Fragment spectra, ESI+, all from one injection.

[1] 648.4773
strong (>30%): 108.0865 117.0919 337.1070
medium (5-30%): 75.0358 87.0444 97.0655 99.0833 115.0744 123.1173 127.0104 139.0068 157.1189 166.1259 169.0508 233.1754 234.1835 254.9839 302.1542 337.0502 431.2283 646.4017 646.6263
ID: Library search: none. No formula scored well. Fragments with one fitting formula: 123.1173 C9H15+, 117.0919 C6H13O2+, 97.0655 C6H9O+, 87.0444 C4H7O2+. Eluted at 7.6 min.

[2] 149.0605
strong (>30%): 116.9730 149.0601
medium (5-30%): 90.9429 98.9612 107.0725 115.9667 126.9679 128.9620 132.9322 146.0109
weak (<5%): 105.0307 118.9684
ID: Ion formula probably C9H9O2+. A better scan would help confirm this. Eluted at 7.5 min.

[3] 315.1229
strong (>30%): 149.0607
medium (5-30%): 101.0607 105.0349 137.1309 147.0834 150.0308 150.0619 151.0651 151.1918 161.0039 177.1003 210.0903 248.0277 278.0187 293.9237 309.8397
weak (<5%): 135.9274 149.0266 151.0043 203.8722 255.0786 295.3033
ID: [M+H]+ of C18H18O5; best candidate, uncertain: Diethylene glycol dibenzoate, O=C(OCCOCCOC(=O)c1ccccc1)c1ccccc1. A better scan would help confirm this. (p = 0.62). Eluted at 7.7 min.
Ranked candidates for C18H18O5 [M+H]+: Diethylene glycol dibenzoate, O=C(OCCOCCOC(=O)c1ccccc1)c1ccccc1 (0.62) | not listed (0.38)
Peaks: m/z 101.0607 C5H9O2+ | m/z 105.0349 C7H5O+ | m/z 149.0607 C9H9O2+

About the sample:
Organism or sample type: Homo sapiens
Instrument: maXis
Preparation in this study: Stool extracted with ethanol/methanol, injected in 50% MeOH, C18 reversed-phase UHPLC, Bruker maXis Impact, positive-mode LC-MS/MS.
Sample metadata: clinical group: rotavirus vaccine non-responder; recent antibiotic use: <1 week; material: stool; extract: ethanol extraction
Project: CMI - UVA Fecal Metabolomics 10.11.2018
Tags: CMI, GNPS, Fecal, Metabolomics
